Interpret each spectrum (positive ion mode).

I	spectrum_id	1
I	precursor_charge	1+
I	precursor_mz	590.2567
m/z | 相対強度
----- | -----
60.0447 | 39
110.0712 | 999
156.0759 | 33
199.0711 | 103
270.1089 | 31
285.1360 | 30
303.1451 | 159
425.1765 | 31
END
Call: C26H36N7O9+; most likely C26H35N7O9 as [M+H]+. No structure assigned. Class: Polypeptides. It comes off at 2.3 min.
Annotated peaks: m/z 110.0712 C5H8N3+; m/z 199.0711 C8H11N2O4+; m/z 303.1451 C15H19N4O3+
Ranked candidates for C26H35N7O9 [M+H]+: CC(NC(=O)C(NC(=O)C(N)CC(=O)O)C(C)O)C(=O)NC(Cc1cnc[nH]1)C(=O)NC(Cc1ccccc1)C(=O)O (in silico) 0.04; CC(NC(=O)C(CCC(=O)O)NC(=O)C(N)CO)C(=O)NC(Cc1cnc[nH]1)C(=O)NC(Cc1ccccc1)C(=O)O (in silico) 0.03; CC(NC(=O)C(CO)NC(=O)C(N)CCC(=O)O)C(=O)NC(Cc1cnc[nH]1)C(=O)NC(Cc1ccccc1)C(=O)O (in silico) 0.03; not listed 0.90

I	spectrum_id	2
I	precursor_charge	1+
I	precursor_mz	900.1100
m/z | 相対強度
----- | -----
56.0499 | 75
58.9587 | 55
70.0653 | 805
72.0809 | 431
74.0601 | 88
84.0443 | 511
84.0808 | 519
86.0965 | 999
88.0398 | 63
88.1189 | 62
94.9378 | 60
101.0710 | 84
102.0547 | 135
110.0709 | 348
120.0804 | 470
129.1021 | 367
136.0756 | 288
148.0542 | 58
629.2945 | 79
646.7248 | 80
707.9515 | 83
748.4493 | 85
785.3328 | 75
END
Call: By mass alone: 136.0756 C8H10NO+, 129.1021 C6H13N2O+, 120.0804 C8H10N+, 110.0709 C5H8N3+, 102.0547 C4H8NO2+, 101.0710 C4H9N2O+, 88.0398 C3H6NO2+, 86.0965 C5H12N+, 84.0808 C5H10N+, 84.0443 C4H6NO+, 74.0601 C3H8NO+, 72.0809 C4H10N+, 70.0653 C4H8N+, 56.0499 C3H6N+. Possible markers: 136.0756 (tyrosine immonium), 120.0804 (phenylalanine immonium), 110.0709 (histidine immonium). No confident formula. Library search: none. It comes off at 4.5 min.

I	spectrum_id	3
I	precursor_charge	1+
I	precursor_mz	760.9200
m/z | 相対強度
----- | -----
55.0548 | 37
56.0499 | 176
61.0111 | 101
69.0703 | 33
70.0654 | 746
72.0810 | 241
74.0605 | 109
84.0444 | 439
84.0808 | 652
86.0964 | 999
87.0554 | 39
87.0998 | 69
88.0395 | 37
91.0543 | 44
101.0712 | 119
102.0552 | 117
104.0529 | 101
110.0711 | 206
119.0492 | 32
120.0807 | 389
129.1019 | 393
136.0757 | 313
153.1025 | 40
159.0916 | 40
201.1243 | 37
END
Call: By mass alone: 136.0757 C8H10NO+, 129.1019 C6H13N2O+, 120.0807 C8H10N+, 110.0711 C5H8N3+, 102.0552 C4H8NO2+, 101.0712 C4H9N2O+, 86.0964 C5H12N+, 84.0808 C5H10N+, 84.0444 C4H6NO+, 74.0605 C3H8NO+, 72.0810 C4H10N+, 70.0654 C4H8N+, 56.0499 C3H6N+. Possible markers: 136.0757 (tyrosine immonium), 120.0807 (phenylalanine immonium), 110.0711 (histidine immonium). No confident formula. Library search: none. It comes off at 4.5 min.

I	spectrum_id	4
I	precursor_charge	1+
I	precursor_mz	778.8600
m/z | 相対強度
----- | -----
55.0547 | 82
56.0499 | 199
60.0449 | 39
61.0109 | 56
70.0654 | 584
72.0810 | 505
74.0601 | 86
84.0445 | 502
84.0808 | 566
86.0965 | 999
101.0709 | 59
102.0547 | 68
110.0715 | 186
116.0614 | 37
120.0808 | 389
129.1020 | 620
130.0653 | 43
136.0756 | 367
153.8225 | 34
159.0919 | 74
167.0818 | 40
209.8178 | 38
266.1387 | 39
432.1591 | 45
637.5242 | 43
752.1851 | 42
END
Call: By mass alone: 159.0919 C10H11N2+, 136.0756 C8H10NO+, 129.1020 C6H13N2O+, 120.0808 C8H10N+, 110.0715 C5H8N3+, 102.0547 C4H8NO2+, 101.0709 C4H9N2O+, 86.0965 C5H12N+, 84.0808 C5H10N+, 84.0445 C4H6NO+, 74.0601 C3H8NO+, 72.0810 C4H10N+, 70.0654 C4H8N+, 56.0499 C3H6N+, 55.0547 C4H7+. Possible markers: 136.0756 (tyrosine immonium), 120.0808 (phenylalanine immonium), 110.0715 (histidine immonium). No confident formula. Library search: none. It comes off at 4.6 min.

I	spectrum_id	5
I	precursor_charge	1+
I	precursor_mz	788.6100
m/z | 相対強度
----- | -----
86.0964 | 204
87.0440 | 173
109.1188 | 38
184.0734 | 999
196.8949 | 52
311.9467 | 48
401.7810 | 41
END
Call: By mass alone: 87.0440 C4H7O2+, 86.0964 C5H12N+. No confident formula. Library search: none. It comes off at 7.2 min.

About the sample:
Sample origin: Mus musculus
Instrument: Q Exactive
Method: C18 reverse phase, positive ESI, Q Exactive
Material: bladder
Extract: methanol-water (1:1)
Sex: female
Dataset: ABX 3D Mouse Plates 17-21
